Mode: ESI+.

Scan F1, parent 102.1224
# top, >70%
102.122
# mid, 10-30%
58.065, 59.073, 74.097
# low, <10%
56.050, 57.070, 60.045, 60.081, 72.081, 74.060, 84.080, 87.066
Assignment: No annotation. Retention time: 1384 s.

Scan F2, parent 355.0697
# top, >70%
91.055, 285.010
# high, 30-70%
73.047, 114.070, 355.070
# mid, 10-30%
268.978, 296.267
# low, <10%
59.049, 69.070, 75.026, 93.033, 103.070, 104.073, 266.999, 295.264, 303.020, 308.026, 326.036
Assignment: Likely siloxane background ion. Retention time: 1385 s.

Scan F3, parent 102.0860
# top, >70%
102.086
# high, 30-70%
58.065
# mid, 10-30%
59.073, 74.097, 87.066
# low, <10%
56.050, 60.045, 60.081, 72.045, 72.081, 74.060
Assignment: Unknown. Retention time: 1385 s.

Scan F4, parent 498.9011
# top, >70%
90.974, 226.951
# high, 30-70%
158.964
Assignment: Likely salt cluster ion: C7H3O10F6Na6+. Retention time: 1385 s.

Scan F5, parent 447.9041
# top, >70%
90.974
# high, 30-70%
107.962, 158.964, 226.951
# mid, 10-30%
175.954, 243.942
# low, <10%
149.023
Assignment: Likely inorganic or metal-containing ion. Retention time: 1386 s.

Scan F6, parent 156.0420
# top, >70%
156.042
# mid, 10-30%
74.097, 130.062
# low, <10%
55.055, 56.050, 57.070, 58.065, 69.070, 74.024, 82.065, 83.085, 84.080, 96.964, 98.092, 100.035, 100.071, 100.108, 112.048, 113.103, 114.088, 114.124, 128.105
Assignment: Tentative composition C5H11KNO2+. The call may need more than this one scan. Retention time: 1386 s.

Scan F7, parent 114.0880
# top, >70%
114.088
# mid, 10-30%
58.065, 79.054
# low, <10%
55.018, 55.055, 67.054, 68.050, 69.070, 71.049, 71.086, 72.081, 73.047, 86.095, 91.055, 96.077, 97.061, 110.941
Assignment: Precursor loses NH3 to 97.061, H2O to 96.077. Retention time: 1387 s.

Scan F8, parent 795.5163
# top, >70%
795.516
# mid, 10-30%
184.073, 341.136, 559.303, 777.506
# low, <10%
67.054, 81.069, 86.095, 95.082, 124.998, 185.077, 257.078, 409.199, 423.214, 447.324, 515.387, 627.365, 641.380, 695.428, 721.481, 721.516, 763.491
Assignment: Small ions: 81.069 C6H9+, 67.054 C5H7+. Retention time: 1387 s.

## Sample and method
Source: Caenorhabditis elegans
MS platform: Q Exactive HF
Sample: genotype: cest-33 mutant; method: positive ion mode; material: spent medium (exo-metabolome)
Dataset: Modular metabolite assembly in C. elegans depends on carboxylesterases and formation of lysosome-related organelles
